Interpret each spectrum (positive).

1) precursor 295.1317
strong | 120.0814 [C8H10N+]; 166.0884; 103.0572; 262.9137
weak | 192.9064; 218.9052; 110.0718; 130.0758; 139.0913; 148.1124 [C10H14N+]; 215.8888; 98.0000; 171.9194; 226.8787; 270.9187; 221.9254; 234.8958; 203.9141; 129.1024 [C6H13N2O+]; 135.1159; 186.0901; 200.9494; 222.8825; 261.9401; 149.0586; 226.1179; 248.9474; 187.0990; 202.9044; 107.0527; 167.0882; 194.9157; 251.9125; 290.8890; 98.0223; 102.0587
ID: [M+H]+ of C14H18N2O5; best candidate, uncertain: Glutamylphenylalanine, NC(CCC(=O)NC(Cc1ccccc1)C(=O)O)C(=O)O. Likely class: Carboxylic acids and derivatives. It comes off at 1.5 min.
Chance of each structure for C14H18N2O5 [M+H]+: 0.55 Glutamylphenylalanine, NC(CCC(=O)NC(Cc1ccccc1)C(=O)O)C(=O)O | 0.03 CC(=O)NC(CO)C(=O)NC(Cc1ccccc1)C(=O)O | 0.42 none of these

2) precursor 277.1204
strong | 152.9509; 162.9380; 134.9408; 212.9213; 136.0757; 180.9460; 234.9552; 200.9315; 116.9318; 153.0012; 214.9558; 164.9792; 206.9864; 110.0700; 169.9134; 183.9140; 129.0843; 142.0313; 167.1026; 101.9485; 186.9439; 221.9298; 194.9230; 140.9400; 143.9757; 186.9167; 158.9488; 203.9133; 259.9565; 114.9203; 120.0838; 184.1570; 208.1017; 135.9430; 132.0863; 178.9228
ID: Composition C14H17N2O4+; not identified further. Another ion of the same compound would help confirm this. Some main peaks are unassigned, so the spectrum may be mixed. It comes off at 1.5 min.

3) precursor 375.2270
strong | 187.1460 [C9H19N2O2+]; 215.1413 [C10H19N2O3+]; 161.0923 [C6H13N2O3+]; 217.0835 [C8H13N2O5+]; 188.1476
weak | 356.8884; 185.1315; 143.1205; 157.1322; 171.1133 [C8H15N2O2+]; 245.0780 [C9H13N2O6+]; 170.0483; 186.1296 [C13H16N+]; 287.1837; 132.0994; 308.0525; 294.9059; 372.8859; 244.0884; 354.8860; 216.1420; 347.1492; 314.9016; 305.2470; 347.2292 [C15H31N4O5+]; 162.0953; 312.1319; 239.8256; 205.0525; 366.6555; 268.1642; 300.1743; 322.8730; 337.8734; 345.6845; 367.2465
ID: Best ion formula, uncertain: C16H31N4O6+. It comes off at 1.5 min.

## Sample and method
Organism: Homo sapiens
Acquired on: maXis
Preparation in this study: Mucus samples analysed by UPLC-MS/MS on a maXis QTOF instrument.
Run details: material: sinus mucus
Study: CF sinusitis samples
Repository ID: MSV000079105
